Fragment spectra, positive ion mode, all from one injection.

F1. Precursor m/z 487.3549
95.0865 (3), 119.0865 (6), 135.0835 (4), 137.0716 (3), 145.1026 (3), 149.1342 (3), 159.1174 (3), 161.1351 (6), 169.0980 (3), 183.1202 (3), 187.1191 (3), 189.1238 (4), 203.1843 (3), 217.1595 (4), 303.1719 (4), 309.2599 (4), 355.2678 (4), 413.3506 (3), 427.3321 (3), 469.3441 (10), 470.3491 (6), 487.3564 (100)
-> Neutral losses: H2O to 469.3441, C2H4O2 to 427.3321, C2H2O3 to 413.3506. By mass alone: 149.1342 C11H17+. No formula scored well. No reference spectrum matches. Eluted at 7.9 min.

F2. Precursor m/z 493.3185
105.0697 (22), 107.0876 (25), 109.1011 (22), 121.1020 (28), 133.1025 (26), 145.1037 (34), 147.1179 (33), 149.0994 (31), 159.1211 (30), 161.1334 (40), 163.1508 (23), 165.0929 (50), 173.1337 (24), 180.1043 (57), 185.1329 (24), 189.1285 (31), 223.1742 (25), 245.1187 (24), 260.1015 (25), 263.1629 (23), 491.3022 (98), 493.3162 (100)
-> By mass alone: 163.1508 C12H19+, 107.0876 C8H11+. No formula scored well. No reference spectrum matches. Eluted at 7.6 min.

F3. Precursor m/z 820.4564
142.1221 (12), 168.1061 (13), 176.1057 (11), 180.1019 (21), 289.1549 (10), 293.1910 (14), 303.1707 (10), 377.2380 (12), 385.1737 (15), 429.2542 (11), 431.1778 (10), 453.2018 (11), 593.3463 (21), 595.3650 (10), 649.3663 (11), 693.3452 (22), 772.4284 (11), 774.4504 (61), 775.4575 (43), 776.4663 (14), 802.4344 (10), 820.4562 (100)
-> Neutral losses: CO2 to 776.4663, CH2O2 to 774.4504. No formula scored well. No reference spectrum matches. Eluted at 7.6 min.

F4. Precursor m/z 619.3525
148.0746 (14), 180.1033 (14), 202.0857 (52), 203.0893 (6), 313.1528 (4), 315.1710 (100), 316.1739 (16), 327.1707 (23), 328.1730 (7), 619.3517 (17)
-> Likely Stercobilinogen, CCC1C(=O)NC(Cc2[nH]c(Cc3[nH]c(CC4NC(=O)C(C)C4CC)c(C)c3CCC(=O)O)c(CCC(=O)O)c2C)C1C (C33H48N4O6, [M+Na]+). (p = 0.76). Eluted at 7.4 min.
Peak assignments: m/z 148.0746 C7H11NNaO+ | m/z 619.3517 precursor
Candidates for C33H48N4O6 [M+Na]+, with the chance of each: Stercobilinogen, CCC1C(=O)NC(Cc2[nH]c(Cc3[nH]c(CC4NC(=O)C(C)C4CC)c(C)c3CCC(=O)O)c(CCC(=O)O)c2C)C1C (0.76) | something else (0.24)

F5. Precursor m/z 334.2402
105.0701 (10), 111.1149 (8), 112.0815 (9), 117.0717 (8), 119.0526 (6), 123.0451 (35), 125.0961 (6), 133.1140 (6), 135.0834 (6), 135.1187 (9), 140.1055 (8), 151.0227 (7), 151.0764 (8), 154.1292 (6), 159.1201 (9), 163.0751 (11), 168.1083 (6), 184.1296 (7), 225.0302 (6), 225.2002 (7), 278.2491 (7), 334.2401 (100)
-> Best ion formula, uncertain: C20H32NO3+. Eluted at 7.9 min.

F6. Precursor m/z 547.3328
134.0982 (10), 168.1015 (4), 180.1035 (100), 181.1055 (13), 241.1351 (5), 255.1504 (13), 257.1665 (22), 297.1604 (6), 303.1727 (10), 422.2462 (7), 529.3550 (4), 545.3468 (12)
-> Best ion formula, uncertain: C32H43N4O4+. (p = 0.58). Eluted at 7.2 min.
Peak assignments: m/z 134.0982 C9H12N+ | m/z 241.1351 C15H17N2O+ | m/z 255.1504 C16H19N2O+ | m/z 257.1665 C16H21N2O+

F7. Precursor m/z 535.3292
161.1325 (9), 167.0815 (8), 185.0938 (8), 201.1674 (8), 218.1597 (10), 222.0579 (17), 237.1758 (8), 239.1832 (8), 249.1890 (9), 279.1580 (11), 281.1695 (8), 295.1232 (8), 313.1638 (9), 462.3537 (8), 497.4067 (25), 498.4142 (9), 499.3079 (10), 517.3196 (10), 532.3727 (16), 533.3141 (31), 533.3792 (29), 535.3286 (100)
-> Neutral losses: H2O to 517.3196, 2 H2O to 499.3079. No formula scored well. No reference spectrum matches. Eluted at 7.9 min.

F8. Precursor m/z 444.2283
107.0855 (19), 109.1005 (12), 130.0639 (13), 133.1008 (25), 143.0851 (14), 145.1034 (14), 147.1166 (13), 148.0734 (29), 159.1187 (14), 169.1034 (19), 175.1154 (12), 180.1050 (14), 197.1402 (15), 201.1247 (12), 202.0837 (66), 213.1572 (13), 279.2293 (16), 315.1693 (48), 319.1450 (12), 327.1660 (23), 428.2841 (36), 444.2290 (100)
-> Likely formula C25H31N3O3 ([M+Na]+, ion C25H31N3NaO3+). This ion alone may not settle the call. (p = 0.83). Eluted at 7.0 min.
Peak assignments: m/z 130.0639 C7H9NNa+ | m/z 145.1034 C11H13+ | m/z 159.1187 C12H15+ | m/z 169.1034 C13H13+ | m/z 202.0837 C10H13NNaO2+ | m/z 213.1572 C9H22N2NaO2+ | m/z 327.1660 C17H24N2NaO3+ | m/z 444.2290 precursor

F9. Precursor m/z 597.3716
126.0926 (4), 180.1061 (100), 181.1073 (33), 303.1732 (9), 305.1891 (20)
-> The ion is C33H49N4O6+. Eluted at 7.4 min.

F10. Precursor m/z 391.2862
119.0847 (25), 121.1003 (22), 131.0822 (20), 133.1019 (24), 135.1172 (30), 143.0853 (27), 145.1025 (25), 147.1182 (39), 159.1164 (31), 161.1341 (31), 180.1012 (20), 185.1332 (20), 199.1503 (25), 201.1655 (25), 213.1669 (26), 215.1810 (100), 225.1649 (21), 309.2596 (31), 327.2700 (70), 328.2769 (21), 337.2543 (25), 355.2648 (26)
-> Likely formula C24H38O4 ([M+H]+, ion C24H39O4+). Class: Steroids and steroid derivatives. (p = 0.80). Eluted at 7.4 min.
Peak assignments: m/z 119.0847 C9H11+ | m/z 121.1003 C9H13+ | m/z 133.1019 C10H13+ | m/z 135.1172 C10H15+ | m/z 143.0853 C11H11+ | m/z 145.1025 C11H13+ | m/z 147.1182 C11H15+ | m/z 159.1164 C12H15+ | m/z 161.1341 C12H17+ | m/z 185.1332 C14H17+ | m/z 199.1503 C15H19+ | m/z 201.1655 C15H21+ | m/z 213.1669 C16H21+ | m/z 215.1810 C16H23+ | m/z 309.2596 C23H33+ (CH6O4 lost) | m/z 327.2700 C23H35O+ (CH2O2 + H2O lost) | m/z 337.2543 C24H33O+ (3 H2O lost) | m/z 355.2648 C24H35O2+ (2 H2O lost)
Candidates for C24H38O4 [M+H]+, with the chance of each: 3alpha,12beta-Dihydroxy-5beta-chol-9(11)-en-24-oic Acid, CC(CCC(=O)O)C1CCC2C3CCC4CC(O)CCC4(C)C3=CC(O)C12C (0.30) | 7beta-Hydroxy-12-oxo-5beta-cholan-24-oic Acid, CC(CCC(=O)O)C1CCC2C3C(O)CC4CCCCC4(C)C3CC(=O)C12C (0.08) | 3a,7k-chenodeoxy-cholic-acid, CC(CCC(=O)O)C1CCC2C3C(=O)CC4CC(O)CCC4(C)C3CCC12C (0.05) | CC(CC(O)C(=O)O)C1CCC2C3CCC4CCCCC4(C)C3CC(=O)C12C (0.04) | something else (0.53)

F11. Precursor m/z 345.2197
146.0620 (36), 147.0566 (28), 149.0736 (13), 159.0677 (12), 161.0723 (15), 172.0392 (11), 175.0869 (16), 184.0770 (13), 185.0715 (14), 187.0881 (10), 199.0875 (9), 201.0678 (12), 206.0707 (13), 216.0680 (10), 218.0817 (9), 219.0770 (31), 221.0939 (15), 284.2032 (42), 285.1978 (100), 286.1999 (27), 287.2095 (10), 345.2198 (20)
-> Likely formula C20H28N2O3 ([M+H]+, ion C20H29N2O3+). (p = 0.82). Eluted at 7.2 min.
Peak assignments: m/z 146.0620 C9H8NO+ | m/z 147.0566 C8H7N2O+ | m/z 149.0736 C8H9N2O+ | m/z 161.0723 C9H9N2O+ | m/z 172.0392 C10H6NO2+ | m/z 175.0869 C10H11N2O+ | m/z 184.0770 C12H10NO+ | m/z 185.0715 C11H9N2O+ | m/z 187.0881 C11H11N2O+ | m/z 199.0875 C12H11N2O+ | m/z 201.0678 C11H9N2O2+ | m/z 216.0680 C12H10NO3+ | m/z 218.0817 C12H12NO3+ | m/z 219.0770 C11H11N2O3+ | m/z 221.0939 C11H13N2O3+ | m/z 284.2032 C19H26NO+ (CH3NO2 lost) | m/z 285.1978 C18H25N2O+ (C2H4O2 lost) | m/z 345.2198 precursor

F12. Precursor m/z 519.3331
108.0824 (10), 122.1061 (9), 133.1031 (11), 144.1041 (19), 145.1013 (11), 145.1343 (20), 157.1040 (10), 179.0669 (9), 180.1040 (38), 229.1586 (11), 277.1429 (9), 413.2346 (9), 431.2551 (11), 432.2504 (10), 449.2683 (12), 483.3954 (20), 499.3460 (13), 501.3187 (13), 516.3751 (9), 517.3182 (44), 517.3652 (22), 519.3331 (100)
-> Neutral losses: H2O to 501.3187. By mass alone: 108.0824 C7H10N+. No formula scored well. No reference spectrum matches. Eluted at 7.7 min.

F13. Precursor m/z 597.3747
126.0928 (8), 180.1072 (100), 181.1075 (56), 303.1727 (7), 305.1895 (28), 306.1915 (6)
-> The ion is C33H49N4O6+. This scan alone may not settle the call. Eluted at 7.4 min.

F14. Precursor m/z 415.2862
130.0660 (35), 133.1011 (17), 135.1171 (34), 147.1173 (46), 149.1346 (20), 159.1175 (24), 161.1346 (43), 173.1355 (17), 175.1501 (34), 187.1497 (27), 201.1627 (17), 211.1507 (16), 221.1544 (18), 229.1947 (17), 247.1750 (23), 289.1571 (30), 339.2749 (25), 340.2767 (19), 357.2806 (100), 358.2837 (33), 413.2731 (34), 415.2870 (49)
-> Likely ChenoDeoxyCholic acid, CC(CCC(=O)O)C1CCC2C3C(O)CC4CC(O)CCC4(C)C3CCC12C or a close isomer (C24H40O4, [M+Na]+). Class: Steroids and steroid derivatives. (p = 0.87). Eluted at 7.7 min.
Peak assignments: m/z 147.1173 C11H15+ | m/z 149.1346 C11H17+ | m/z 159.1175 C12H15+ | m/z 161.1346 C12H17+ | m/z 173.1355 C13H17+ | m/z 175.1501 C13H19+ | m/z 187.1497 C14H19+ | m/z 211.1507 C16H19+ | m/z 415.2870 precursor
Candidates for C24H40O4 [M+Na]+, with the chance of each: Deoxycholic acid, CC(CCC(=O)O)C1CCC2C3CCC4CC(O)CCC4(C)C3CC(O)C12C (0.30) | ChenoDeoxyCholic acid, CC(CCC(=O)O)C1CCC2C3C(O)CC4CC(O)CCC4(C)C3CCC12C (0.08) | CC(CCC(=O)O)C1CCC2C3CCC4CC(O)CCC4(C)C3C(O)CC12C (0.05) | CC(CCC(=O)O)C1CC(O)C2C3CCC4CC(O)CCC4(C)C3CCC12C (0.03) | something else (0.54)

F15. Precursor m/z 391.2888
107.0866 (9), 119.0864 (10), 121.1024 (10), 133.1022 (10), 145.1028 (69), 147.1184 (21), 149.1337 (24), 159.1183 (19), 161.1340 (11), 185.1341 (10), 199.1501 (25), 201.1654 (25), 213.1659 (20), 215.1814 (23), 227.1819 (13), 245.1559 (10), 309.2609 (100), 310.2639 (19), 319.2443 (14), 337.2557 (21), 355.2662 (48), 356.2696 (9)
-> [M+H]+ of C24H38O4; best candidate, uncertain: 12-Ketolithocholic acid, CC(CCC(=O)O)C1CCC2C3CCC4CC(O)CCC4(C)C3CC(=O)C12C. (p = 0.56). Eluted at 7.8 min.
Peak assignments: m/z 107.0866 C8H11+ | m/z 119.0864 C9H11+ | m/z 121.1024 C9H13+ | m/z 133.1022 C10H13+ | m/z 145.1028 C11H13+ | m/z 147.1184 C11H15+ | m/z 149.1337 C11H17+ | m/z 159.1183 C12H15+ | m/z 161.1340 C12H17+ | m/z 185.1341 C14H17+ | m/z 199.1501 C15H19+ | m/z 201.1654 C15H21+ | m/z 213.1659 C16H21+ | m/z 215.1814 C16H23+ | m/z 227.1819 C17H23+ | m/z 245.1559 C16H21O2+ | m/z 309.2609 C23H33+ (CH6O4 lost) | m/z 319.2443 C24H31+ (H8O4 lost) | m/z 337.2557 C24H33O+ (3 H2O lost) | m/z 355.2662 C24H35O2+ (2 H2O lost)
Candidates for C24H38O4 [M+H]+, with the chance of each: 12-Ketolithocholic acid, CC(CCC(=O)O)C1CCC2C3CCC4CC(O)CCC4(C)C3CC(=O)C12C (0.56) | CC(CC(O)C(=O)O)C1CCC2C3CCC4CCCCC4(C)C3CC(=O)C12C (0.05) | 7beta-Hydroxy-12-oxo-5beta-cholan-24-oic Acid, CC(CCC(=O)O)C1CCC2C3C(O)CC4CCCCC4(C)C3CC(=O)C12C (0.04) | something else (0.35)

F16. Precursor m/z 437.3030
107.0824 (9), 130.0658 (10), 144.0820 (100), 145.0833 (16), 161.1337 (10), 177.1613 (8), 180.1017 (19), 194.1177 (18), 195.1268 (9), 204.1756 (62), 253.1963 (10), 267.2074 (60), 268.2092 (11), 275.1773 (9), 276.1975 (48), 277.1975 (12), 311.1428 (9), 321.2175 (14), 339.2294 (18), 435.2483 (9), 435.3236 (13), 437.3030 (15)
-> Likely formula C24H40N2O5 ([M+H]+, ion C24H41N2O5+). (p = 0.78). Eluted at 7.2 min.
Peak assignments: m/z 107.0824 C3H11N2O2+ | m/z 130.0658 C9H8N+ | m/z 144.0820 C10H10N+ | m/z 161.1337 C12H17+ | m/z 177.1613 C8H21N2O2+ | m/z 194.1177 C11H16NO2+ | m/z 204.1756 C14H22N+ | m/z 267.2074 C15H27N2O2+ | m/z 275.1773 C16H23N2O2+ | m/z 276.1975 C17H26NO2+ | m/z 277.1975 C21H25+ | m/z 321.2175 C18H29N2O3+ | m/z 339.2294 C18H31N2O4+ (C6H10O lost) | m/z 437.3030 precursor

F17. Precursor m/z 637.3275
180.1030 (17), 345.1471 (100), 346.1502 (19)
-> Best ion formula, uncertain: C34H45N4O8+. (p = 0.64). Eluted at 7.3 min.

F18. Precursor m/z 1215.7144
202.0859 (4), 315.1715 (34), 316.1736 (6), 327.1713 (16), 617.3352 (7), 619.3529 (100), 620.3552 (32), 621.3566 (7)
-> Best ion formula, uncertain: C66H96N8NaO12+. Some main peaks are unassigned, so the spectrum may be mixed. Eluted at 7.4 min.

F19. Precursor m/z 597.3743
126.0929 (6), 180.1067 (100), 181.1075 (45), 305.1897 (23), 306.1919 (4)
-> The ion is C33H49N4O6+. This scan alone may not settle the call. Eluted at 7.5 min.

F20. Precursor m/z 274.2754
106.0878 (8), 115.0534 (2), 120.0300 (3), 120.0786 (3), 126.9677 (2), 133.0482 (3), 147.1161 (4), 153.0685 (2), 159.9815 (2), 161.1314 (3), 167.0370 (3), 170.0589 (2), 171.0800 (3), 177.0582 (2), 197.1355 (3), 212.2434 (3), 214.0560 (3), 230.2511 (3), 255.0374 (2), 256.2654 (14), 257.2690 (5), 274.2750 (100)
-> Best ion formula, uncertain: C16H36NO2+. Eluted at 7.1 min.

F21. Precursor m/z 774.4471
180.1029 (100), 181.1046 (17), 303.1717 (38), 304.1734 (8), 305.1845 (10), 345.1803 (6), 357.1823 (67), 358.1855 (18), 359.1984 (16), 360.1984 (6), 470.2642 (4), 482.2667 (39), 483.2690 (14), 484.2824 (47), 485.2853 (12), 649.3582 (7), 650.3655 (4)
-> Best ion formula, uncertain: C43H60N5O8+. (p = 0.60). Eluted at 7.3 min.
Peak assignments: m/z 360.1984 C24H26NO2+

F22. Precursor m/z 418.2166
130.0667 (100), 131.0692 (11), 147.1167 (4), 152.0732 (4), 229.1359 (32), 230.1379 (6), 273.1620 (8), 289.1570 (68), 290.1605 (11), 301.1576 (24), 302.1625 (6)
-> Likely formula C25H27N3O3 ([M+H]+, ion C25H28N3O3+). (p = 0.87). Eluted at 7.5 min.
Peak assignments: m/z 130.0667 C9H8N+ | m/z 147.1167 C11H15+ | m/z 152.0732 C8H10NO2+ | m/z 229.1359 C14H17N2O+ | m/z 273.1620 C16H21N2O2+ | m/z 289.1570 C16H21N2O3+

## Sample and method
Organisms in the study include: Homo sapiens, Rattus norvegicus
Acquired on: maXis
Preparation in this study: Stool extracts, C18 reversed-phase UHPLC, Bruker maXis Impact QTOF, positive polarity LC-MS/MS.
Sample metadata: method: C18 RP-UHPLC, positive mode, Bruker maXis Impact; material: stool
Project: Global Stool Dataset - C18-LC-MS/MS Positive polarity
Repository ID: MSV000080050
